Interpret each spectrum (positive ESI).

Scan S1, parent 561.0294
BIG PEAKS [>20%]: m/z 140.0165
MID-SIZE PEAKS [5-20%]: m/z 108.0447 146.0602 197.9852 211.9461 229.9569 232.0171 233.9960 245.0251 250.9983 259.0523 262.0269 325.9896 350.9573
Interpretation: By mass alone: 108.0447 C6H6NO+. Eluted at 128 s.

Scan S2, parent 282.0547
BIG PEAKS [>20%]: m/z 93.0341 [C6H5O+] 99.0557 [C4H7N2O+ from *Nc1cc(C)on1] 120.0446 [C7H6NO+ from *c1ccc(NC=O)cc1] 122.0603 [C7H8NO+ from *c1ccc(NC=O)cc1] 136.0395 [C7H6NO2+] 148.0505 [C7H6N3O+] 174.0664 [C9H8N3O+] 184.0064 [C7H6NO3S+ from *S(=O)(=O)c1ccc(NC=O)cc1] 188.0820 [C10H10N3O+] 282.0544 [precursor]
MID-SIZE PEAKS [5-20%]: m/z 146.0716 [C8H8N3+] 175.0746 [C9H9N3O+•] 217.2471 222.0328 [C9H8N3O2S+]
Interpretation: Likely N-[4-[(5-methyl-1,2-oxazol-3-yl)sulfamoyl]phenyl]formamide, Cc1cc(NS(=O)(=O)c2ccc(NC=O)cc2)no1 (C11H11N3O4S, [M+H]+). Class: Benzene and substituted derivatives. Eluted at 134 s.
Structure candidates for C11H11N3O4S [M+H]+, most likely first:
N-[4-[(5-methyl-1,2-oxazol-3-yl)sulfamoyl]phenyl]formamide, Cc1cc(NS(=O)(=O)c2ccc(NC=O)cc2)no1, p=0.75
other, p=0.25

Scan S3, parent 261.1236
BIG PEAKS [>20%]: m/z 70.0658 [C4H8N+] 86.0970 [C5H12N+] 98.0604 [C5H8NO+] 107.0495 [C7H7O+] 120.0810 [C8H10N+] 136.0757 [C8H10NO+] 144.0808 [C10H10N+] 261.1242 [precursor]
MID-SIZE PEAKS [5-20%]: m/z 154.0737 155.0816 [C7H11N2O2+] 188.1436 215.1190 [C13H15N2O+] 233.1288 [C13H17N2O2+] 233.1647
Interpretation: [M+H]+ of C14H16N2O3; probably cyclo(tyrosyl-prolyl), O=C1NC(Cc2ccc(O)cc2)C(=O)N2CCCC12 or a near isomer. Class: Carboxylic acids and derivatives. Eluted at 142 s.
Structure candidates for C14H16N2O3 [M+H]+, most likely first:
cyclo(tyrosyl-prolyl), O=C1NC(Cc2ccc(O)cc2)C(=O)N2CCCC12, p=0.88
O=C1NC2CCCN(C2=O)C1Cc1ccc(O)cc1, p=0.06
other, p=0.06

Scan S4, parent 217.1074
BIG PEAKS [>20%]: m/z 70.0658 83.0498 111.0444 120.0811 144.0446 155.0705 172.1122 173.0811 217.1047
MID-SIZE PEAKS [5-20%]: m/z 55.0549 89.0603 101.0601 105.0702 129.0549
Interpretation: Neutral losses: C6H10O5 to 55.0549. By mass alone: 173.0811 C8H13O4+, 155.0705 C8H11O3+, 129.0549 C6H9O3+, 120.0811 C8H10N+, 111.0444 C6H7O2+, 101.0601 C5H9O2+, 89.0603 C4H9O2+. Commonly read as 120.0811 (phenylalanine immonium), though other structures fit. Eluted at 119 s.

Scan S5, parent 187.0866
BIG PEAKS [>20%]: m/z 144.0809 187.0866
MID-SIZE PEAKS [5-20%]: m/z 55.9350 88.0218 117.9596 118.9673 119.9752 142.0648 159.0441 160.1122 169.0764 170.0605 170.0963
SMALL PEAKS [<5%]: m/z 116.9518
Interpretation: Ion C11H11N2O+, likely [M+H]+ of C11H10N2O; structure open. Eluted at 133 s.

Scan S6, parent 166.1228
BIG PEAKS [>20%]: m/z 142.9671 166.1226 [precursor]
MID-SIZE PEAKS [5-20%]: m/z 121.0648 [C8H9O+] 138.1274 [C9H16N+]
SMALL PEAKS [<5%]: m/z 69.0707 [C5H9+] 83.9305 93.0703 [C7H9+] 120.0809 [C8H10N+] 121.1011 [C9H13+] 124.0756 [C7H10NO+] 137.0968 [C9H13O+] 142.9788 148.1117 [C10H14N+] 149.0961 [C10H13O+]
Interpretation: Composition C10H16NO+; not identified further. Eluted at 124 s.

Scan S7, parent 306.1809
BIG PEAKS [>20%]: m/z 165.1023 [C9H13N2O+] 193.0973 [C10H13N2O2+] 306.1810 [precursor]
MID-SIZE PEAKS [5-20%]: m/z 57.0706 [C4H9+] 70.0659 [C4H8N+] 86.0967 [C5H12N+] 177.1021 [C10H13N2O+] 181.1331 [C10H17N2O+] 209.1285 [C11H17N2O2+] 260.0894 278.1006 288.1133 288.1713 [C16H22N3O2+] 289.1191
Interpretation: Ion formula probably C16H24N3O3+. Eluted at 137 s.

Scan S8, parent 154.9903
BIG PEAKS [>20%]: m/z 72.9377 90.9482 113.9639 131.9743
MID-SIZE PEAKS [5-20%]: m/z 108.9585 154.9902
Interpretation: Likely inorganic or metal-containing ion. Eluted at 143 s.

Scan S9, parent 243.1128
BIG PEAKS [>20%]: m/z 70.0658 [C4H8N+] 215.0820 [C12H11N2O2+] 215.1183 [C13H15N2O+] 243.1130 [precursor]
MID-SIZE PEAKS [5-20%]: m/z 91.0547 [C7H7+] 118.0654 [C8H8N+] 146.0601 [C9H8NO+] 225.0659
SMALL PEAKS [<5%]: m/z 125.0711 [C6H9N2O+] 187.1229 197.0710 [C12H9N2O+]
Interpretation: Ion C14H15N2O2+, likely [M+H]+ of C14H14N2O2; structure open. Eluted at 136 s.
Structure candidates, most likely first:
O=C1NC(=Cc2ccccc2)C(=O)N2CCCC12 as [M+H]+, p=0.47
O=C1NC(C(O)c2ccccc2)C(=O)N2CCCC12 as [M+H-H2O]+, p=0.04
other, p=0.49

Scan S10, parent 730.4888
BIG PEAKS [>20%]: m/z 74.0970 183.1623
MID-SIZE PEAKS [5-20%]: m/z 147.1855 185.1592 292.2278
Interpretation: By mass alone: 74.0970 C4H12N+. Formula candidates: C42H68NO9+ 0.48. Eluted at 139 s.

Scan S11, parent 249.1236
BIG PEAKS [>20%]: m/z 107.0495 [C7H7O+] 136.0757 [C8H10NO+] 143.0816 [C6H11N2O2+]
MID-SIZE PEAKS [5-20%]: m/z 91.0547 [C7H7+] 101.0350 [C3H5N2O2+] 119.0494 [C8H7O+] 249.1236 [precursor]
SMALL PEAKS [<5%]: m/z 162.0551
Interpretation: [M+H]+ of C13H16N2O3; best candidate, uncertain: 5-[(4-hydroxyphenyl)methyl]-3-propylimidazolidine-2,4-dione, CCCN1C(=O)NC(Cc2ccc(O)cc2)C1=O. Eluted at 121 s.
Structure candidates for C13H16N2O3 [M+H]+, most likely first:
5-[(4-hydroxyphenyl)methyl]-3-propylimidazolidine-2,4-dione, CCCN1C(=O)NC(Cc2ccc(O)cc2)C1=O, p=0.68
other, p=0.32

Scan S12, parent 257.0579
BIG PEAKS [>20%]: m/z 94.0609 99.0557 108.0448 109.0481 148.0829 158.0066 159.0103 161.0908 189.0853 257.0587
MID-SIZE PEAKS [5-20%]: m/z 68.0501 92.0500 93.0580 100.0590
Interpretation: By mass alone: 108.0448 C6H6NO+, 99.0557 C4H7N2O+, 92.0500 C6H6N+. Eluted at 127 s.

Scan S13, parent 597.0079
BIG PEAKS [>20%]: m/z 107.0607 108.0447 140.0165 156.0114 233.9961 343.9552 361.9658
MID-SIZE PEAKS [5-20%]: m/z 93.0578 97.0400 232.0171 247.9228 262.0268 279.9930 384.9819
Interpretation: By mass alone: 108.0447 C6H6NO+, 107.0607 C6H7N2+, 97.0400 C4H5N2O+. Eluted at 128 s.

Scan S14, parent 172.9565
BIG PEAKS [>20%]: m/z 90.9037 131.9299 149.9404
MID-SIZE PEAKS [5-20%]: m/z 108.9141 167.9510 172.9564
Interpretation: Likely inorganic or metal-containing ion. Eluted at 138 s.

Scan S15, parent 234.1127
BIG PEAKS [>20%]: m/z 98.0605 [C5H8NO+] 140.0707 [C7H10NO2+] 234.1122 [precursor]
MID-SIZE PEAKS [5-20%]: m/z 69.0706 [C5H9+] 72.0814 [C4H10N+] 112.0760 [C6H10NO+] 121.0286 [C7H5O2+]
SMALL PEAKS [<5%]: m/z 70.0659 149.1069
Interpretation: Ion C13H16NO3+, likely [M+H]+ of C13H15NO3; structure open. Eluted at 118 s.

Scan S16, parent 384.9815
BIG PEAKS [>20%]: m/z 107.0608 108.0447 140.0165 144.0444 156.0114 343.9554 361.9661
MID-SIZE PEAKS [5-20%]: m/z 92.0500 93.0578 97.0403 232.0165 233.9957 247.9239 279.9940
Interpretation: By mass alone: 144.0444 C9H6NO+, 108.0447 C6H6NO+, 107.0608 C6H7N2+, 97.0403 C4H5N2O+, 92.0500 C6H6N+. Formula candidates: C15H11Cl2N2O4S+ 0.41. Eluted at 127 s.

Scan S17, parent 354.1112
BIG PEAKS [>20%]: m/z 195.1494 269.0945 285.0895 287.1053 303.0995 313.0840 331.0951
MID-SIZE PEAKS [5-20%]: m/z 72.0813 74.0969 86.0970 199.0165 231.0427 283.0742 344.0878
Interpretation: By mass alone: 86.0970 C5H12N+, 74.0969 C4H12N+, 72.0813 C4H10N+. Eluted at 119 s.

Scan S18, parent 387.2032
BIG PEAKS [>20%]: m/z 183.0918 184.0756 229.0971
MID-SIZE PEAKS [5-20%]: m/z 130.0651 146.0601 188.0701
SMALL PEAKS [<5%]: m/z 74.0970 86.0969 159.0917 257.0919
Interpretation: By mass alone: 130.0651 C9H8N+. Formula candidates: C20H27N4O4+ 0.32. Eluted at 137 s.

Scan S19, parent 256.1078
BIG PEAKS [>20%]: m/z 150.0663 [C7H8N3O+] 178.0612 [C8H8N3O2+] 256.1083 [precursor]
MID-SIZE PEAKS [5-20%]: m/z 105.0703 [C8H9+] 228.1214
Interpretation: Ion C14H14N3O2+, likely [M+H]+ of C14H13N3O2; structure open. A better scan would help confirm this. Eluted at 121 s.

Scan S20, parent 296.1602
BIG PEAKS [>20%]: m/z 150.1278 [C10H16N+] 223.1441 [C12H19N2O2+] 251.1396 [C13H19N2O3+]
MID-SIZE PEAKS [5-20%]: m/z 122.0601 [C7H8NO+] 122.0964 [C8H12N+] 138.1275 [C9H16N+] 139.0868 [C7H11N2O+] 141.1021 [C7H13N2O+] 150.0549 [C8H8NO2+] 166.1223 [C10H16NO+] 169.0609 [C7H9N2O3+] 194.1176 [C11H16NO2+] 222.1597 [C12H20N3O+] 268.1661 [C13H22N3O3+]
Interpretation: Ion formula probably C14H22N3O4+. Eluted at 135 s.

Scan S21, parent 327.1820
BIG PEAKS [>20%]: m/z 74.0971 [C4H12N+] 84.0812 [C5H10N+] 130.0652 [C9H8N+] 284.1396 [C16H18N3O2+] 327.1835 [precursor]
MID-SIZE PEAKS [5-20%]: m/z 164.0710 [C9H10NO2+] 181.0975 [C9H13N2O2+] 197.0719 [C12H9N2O+] 198.1241 [C9H16N3O2+] 208.0394 225.0659 [C13H9N2O2+] 226.0976 [C13H12N3O+] 268.1456 [C16H18N3O+] 282.1266
Interpretation: Ion formula probably C18H23N4O2+. A better scan would help confirm this. Eluted at 122 s.

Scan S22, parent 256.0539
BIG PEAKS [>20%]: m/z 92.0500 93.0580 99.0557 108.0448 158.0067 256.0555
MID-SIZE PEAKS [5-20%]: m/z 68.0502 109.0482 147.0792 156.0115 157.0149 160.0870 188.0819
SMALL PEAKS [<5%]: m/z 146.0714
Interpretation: By mass alone: 99.0557 C4H7N2O+, 92.0500 C6H6N+. Eluted at 127 s.

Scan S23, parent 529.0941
BIG PEAKS [>20%]: m/z 74.0972 [C4H12N+] 209.1284 [C11H17N2O2+] 276.0414
MID-SIZE PEAKS [5-20%]: m/z 57.0707 [C4H9+] 66.9551 96.8633
Interpretation: Ion formula probably C20H22N6NaO6S2+. Another ion of the same compound would help confirm this. Eluted at 132 s.

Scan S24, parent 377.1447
BIG PEAKS [>20%]: m/z 130.0655 [C9H8N+] 131.0690 209.1288 [C11H17N2O2+] 221.1072 [C15H13N2+] 229.0972 [C13H13N2O2+] 244.0949 [C11H16O6+•] 257.1036 [C13H13N4O2+] 300.0980 [C15H14N3O4+] 357.0726 360.1192 [C17H18N3O6+]
MID-SIZE PEAKS [5-20%]: m/z 74.0969 [C4H12N+] 186.1022 [C11H12N3+] 260.0785 282.0873 [C15H12N3O3+]
Interpretation: [M+H]+ of C17H20N4O6; best candidate, uncertain: Riboflavin, Cc1cc2nc3c(=O)[nH]c(=O)nc-3n(CC(O)C(O)C(O)CO)c2cc1C. Class: Pteridines and derivatives. Eluted at 123 s.
Structure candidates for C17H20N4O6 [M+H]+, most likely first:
Riboflavin, Cc1cc2nc3c(=O)[nH]c(=O)nc-3n(CC(O)C(O)C(O)CO)c2cc1C, p=0.66
Cc1cc(CC(O)C(O)C(O)CO)c2nc3[nH]c(=O)[nH]c(=O)c3nc2c1C, p=0.07
other, p=0.27

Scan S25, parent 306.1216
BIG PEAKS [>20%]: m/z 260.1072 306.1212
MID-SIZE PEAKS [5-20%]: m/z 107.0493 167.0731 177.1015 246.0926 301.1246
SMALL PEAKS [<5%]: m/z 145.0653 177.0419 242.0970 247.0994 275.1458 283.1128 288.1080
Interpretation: Composition C16H17N3NaO2+; not identified further. Another ion of the same compound would help confirm this. Eluted at 124 s.

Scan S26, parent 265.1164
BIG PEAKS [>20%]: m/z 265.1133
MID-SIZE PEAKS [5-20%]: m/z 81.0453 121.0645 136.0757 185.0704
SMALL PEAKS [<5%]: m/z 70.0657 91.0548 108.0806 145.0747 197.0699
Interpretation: By mass alone: 136.0757 C8H10NO+, 108.0806 C7H10N+, 91.0548 C7H7+, 70.0657 C4H8N+. Commonly read as 136.0757 (tyrosine immonium), 91.0548 (benzyl or tropylium), 70.0657 (proline immonium), though other structures fit. Eluted at 121 s.

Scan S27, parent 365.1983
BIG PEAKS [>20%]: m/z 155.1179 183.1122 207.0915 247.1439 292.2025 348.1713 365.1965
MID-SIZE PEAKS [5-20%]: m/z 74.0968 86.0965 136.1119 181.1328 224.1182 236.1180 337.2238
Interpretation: Neutral losses: NH3 to 348.1713. By mass alone: 155.1179 C8H15N2O+, 136.1119 C9H14N+, 86.0965 C5H12N+, 74.0968 C4H12N+. Commonly read as 86.0965 (leucine or isoleucine immonium), though other structures fit. Eluted at 139 s.

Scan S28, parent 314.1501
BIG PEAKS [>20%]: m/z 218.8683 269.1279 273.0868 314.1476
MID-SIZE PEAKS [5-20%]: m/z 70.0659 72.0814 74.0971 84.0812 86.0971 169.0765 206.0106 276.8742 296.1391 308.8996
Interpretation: Composition C17H20N3O3+; not identified further. A better scan would help confirm this. Some main peaks are unassigned, so the spectrum may be mixed. Eluted at 138 s.

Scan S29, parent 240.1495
BIG PEAKS [>20%]: m/z 240.1495 [precursor]
MID-SIZE PEAKS [5-20%]: m/z 139.0502 157.0762 [C10H9N2+] 184.0875 [C11H10N3+] 211.1104 [C13H13N3+•] 222.0749
SMALL PEAKS [<5%]: m/z 60.0359 60.0388 94.0292 123.0552 130.0655 [C9H8N+] 195.1135 210.1026 [C13H12N3+] 212.1185 [C13H14N3+]
Interpretation: Ion formula probably C15H18N3+. Eluted at 142 s.
Structure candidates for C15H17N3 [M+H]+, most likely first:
CCC(C)c1ncc(-c2c[nH]c3ccccc23)[nH]1 (in silico), p=0.13
other, p=0.87

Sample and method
Sample origin: Bacillus subtilis
Treatment: sulfamethoxazole
Dataset: ChemProp2-Xenobiotic Metabolism
Accession: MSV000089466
